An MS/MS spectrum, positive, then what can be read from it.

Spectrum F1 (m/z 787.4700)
	{787.4714, 100} [C37H64N8NaO9+ precursor]
	{770.4457, 5}
	{742.4494, 5} [C36H61N7NaO8+ loss of CH3NO]
	{659.4125, 19}
	{516.3513, 15}
	{511.3946, 4}
	{460.7105, 4}
	{204.0448, 4}
	{140.9942, 4}
	{110.9595, 4}
	{77.9076, 3}
Annotation?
C37H64N8NaO9+; most likely C37H64N8O9 as [M+Na]+. No structure assigned. This ion alone may not settle the call. RT = 2.8 min

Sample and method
The study covers: Pseudomonas, Bacillus
Acquired on: Q Exactive
Study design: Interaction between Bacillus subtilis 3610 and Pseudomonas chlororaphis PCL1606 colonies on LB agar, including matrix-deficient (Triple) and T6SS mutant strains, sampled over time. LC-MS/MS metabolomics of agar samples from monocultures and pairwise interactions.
This injection: time: 24 h; medium: LB agar
Dataset: Pseud Bac timecourse 2
